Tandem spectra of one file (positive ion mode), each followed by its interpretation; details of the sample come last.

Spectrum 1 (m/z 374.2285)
69.0701 : 2, 70.0654 : 6 C4H8N+, 72.0810 : 3, 84.0808 : 23 C5H10N+, 85.0842 : 2, 86.0965 : 100 C5H12N+, 87.0996 : 3, 116.0708 : 3, 129.1021 : 33 C6H13N2O+, 130.0499 : 2, 130.0863 : 2, 130.1058 : 4, 148.0604 : 10 C5H10NO4+, 197.1648 : 3, 199.1804 : 36 C11H23N2O+, 200.1840 : 3, 227.1755 : 16 C12H23N2O2+, 261.1440 : 10 C11H21N2O5+
What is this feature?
[M+H]+ of C17H31N3O6; a weak lead is Ile-Ile-Glu, CCC(C)C(N)C(=O)NC(C(=O)NC(CCC(=O)O)C(=O)O)C(C)CC or something close to it. Confidence 0.51. Retention 1.3 min.
Candidates for C17H31N3O6 [M+H]+, with the chance of each: Ile-Ile-Glu, CCC(C)C(N)C(=O)NC(C(=O)NC(CCC(=O)O)C(=O)O)C(C)CC, p=0.16 | Leu-Leu-Glu, CC(C)CC(N)C(=O)NC(CC(C)C)C(=O)NC(CCC(=O)O)C(=O)O, p=0.10 | Ile-Leu-Glu, CCC(C)C(N)C(=O)NC(CC(C)C)C(=O)NC(CCC(=O)O)C(=O)O, p=0.07 | Leu-Ile-Glu, CCC(C)C(NC(=O)C(N)CC(C)C)C(=O)NC(CCC(=O)O)C(=O)O, p=0.05 | something else, p=0.62

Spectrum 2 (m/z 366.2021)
70.0653 : 10 C4H8N+, 72.0810 : 39 C4H10N+, 84.0444 : 5 C4H6NO+, 84.0809 : 21 C5H10N+, 86.0965 : 53 C5H12N+, 110.0710 : 4 C5H8N3+, 120.0807 : 76 C8H10N+, 129.1021 : 7 C6H13N2O+, 130.0862 : 8 C6H12NO2+, 136.0757 : 100 C8H10NO+, 137.0791 : 4, 203.1389 : 5 C9H19N2O3+, 219.1493 : 31 C13H19N2O+, 247.1443 : 10 C14H19N2O2+, 249.1232 : 7 C13H17N2O3+, 249.1595 : 45 C14H21N2O2+, 267.1334 : 8 C13H19N2O4+ loss of C5H9NO, 277.1537 : 11 C15H21N2O3+ loss of C3H7NO2
Annotation?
[M+H]+ of C18H27N3O5; a weak lead is Leu-Ala-Tyr, CC(C)CC(N)C(=O)NC(C)C(=O)NC(Cc1ccc(O)cc1)C(=O)O or something close to it. Class: Polypeptides. Confidence 0.50. Retention 1.3 min.

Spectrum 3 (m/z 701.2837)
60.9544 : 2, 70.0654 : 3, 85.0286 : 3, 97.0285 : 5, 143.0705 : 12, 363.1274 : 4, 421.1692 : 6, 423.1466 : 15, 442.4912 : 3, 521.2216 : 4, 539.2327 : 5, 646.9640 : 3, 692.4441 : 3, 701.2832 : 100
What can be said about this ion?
Losses from the precursor: C6H10O5 to 539.2327, C6H12O6 to 521.2216. Fragments with one fitting formula: 143.0705 C7H11O3+, 85.0286 C4H5O2+, 70.0654 C4H8N+. Often a marker: 70.0654 (proline immonium); isomers are possible. No formula scored well. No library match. Retention 1.4 min.

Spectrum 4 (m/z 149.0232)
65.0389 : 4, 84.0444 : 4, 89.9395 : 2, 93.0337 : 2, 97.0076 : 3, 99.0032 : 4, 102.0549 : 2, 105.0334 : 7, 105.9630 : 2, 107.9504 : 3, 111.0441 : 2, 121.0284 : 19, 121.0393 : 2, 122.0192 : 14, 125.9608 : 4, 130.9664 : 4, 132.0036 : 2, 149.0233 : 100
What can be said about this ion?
Ion formula probably C8H5O3+. Possibly formed in the source. Retention 1.4 min.

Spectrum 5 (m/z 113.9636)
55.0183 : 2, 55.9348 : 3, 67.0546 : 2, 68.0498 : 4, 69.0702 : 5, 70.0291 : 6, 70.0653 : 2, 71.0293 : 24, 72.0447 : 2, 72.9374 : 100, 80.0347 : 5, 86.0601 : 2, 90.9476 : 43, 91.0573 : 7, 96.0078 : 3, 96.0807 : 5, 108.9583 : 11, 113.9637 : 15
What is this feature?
Likely iron adduct ion: FeC2H4NO+. Confidence 0.97. Retention 1.4 min.

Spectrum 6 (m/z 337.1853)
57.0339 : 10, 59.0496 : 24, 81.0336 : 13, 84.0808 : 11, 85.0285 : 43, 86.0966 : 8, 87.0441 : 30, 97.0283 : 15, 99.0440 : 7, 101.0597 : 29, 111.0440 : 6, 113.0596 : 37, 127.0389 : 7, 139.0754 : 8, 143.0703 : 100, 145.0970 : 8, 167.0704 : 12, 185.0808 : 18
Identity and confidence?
Fragments with one fitting formula: 145.0970 C6H13N2O2+, 87.0441 C4H7O2+, 86.0966 C5H12N+, 85.0285 C4H5O2+, 84.0808 C5H10N+, 59.0496 C3H7O+, 57.0339 C3H5O+. No formula scored well. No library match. Retention 1.4 min.

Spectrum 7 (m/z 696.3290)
57.0339 : 3, 59.0495 : 5 C3H7O+, 85.0285 : 28 C4H5O2+, 87.0441 : 6 C4H7O2+, 97.0284 : 17 C5H5O2+, 101.0597 : 21 C5H9O2+, 111.0440 : 6 C6H7O2+, 119.0704 : 4, 127.0389 : 7 C6H7O3+, 143.0703 : 100 C7H11O3+, 144.0736 : 4, 161.0807 : 15 C7H13O4+, 167.0701 : 6 C9H11O3+, 185.0808 : 15 C9H13O4+, 203.0913 : 6 C9H15O5+, 243.1227 : 5 C12H19O5+, 261.1326 : 4 C12H21O6+, 279.1434 : 4 C12H23O7+
Which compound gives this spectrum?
Ion formula probably C27H54NO19+. Confidence 0.67. Retention 1.5 min.

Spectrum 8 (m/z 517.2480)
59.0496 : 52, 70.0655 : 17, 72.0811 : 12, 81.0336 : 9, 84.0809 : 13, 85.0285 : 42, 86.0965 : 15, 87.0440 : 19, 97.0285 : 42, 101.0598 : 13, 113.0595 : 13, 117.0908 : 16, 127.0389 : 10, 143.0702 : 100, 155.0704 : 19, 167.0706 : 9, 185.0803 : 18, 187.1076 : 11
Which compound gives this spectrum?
Fragments with one fitting formula: 87.0440 C4H7O2+, 86.0965 C5H12N+, 85.0285 C4H5O2+, 84.0809 C5H10N+, 72.0811 C4H10N+, 70.0655 C4H8N+, 59.0496 C3H7O+. Often a marker: 86.0965 (leucine or isoleucine immonium), 70.0655 (proline immonium); isomers are possible. Formula candidates: C34H33N2O3+ (score 0.08, explains 95%). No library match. Retention 1.5 min.

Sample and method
Source: Homo sapiens
MS platform: Q Exactive
Run details: material: stool; treatment: stored dry (no buffer); method: C18 RP UHPLC positive, Q Exactive
Title: Neurogerm Core buffer-stored samples.
Keywords: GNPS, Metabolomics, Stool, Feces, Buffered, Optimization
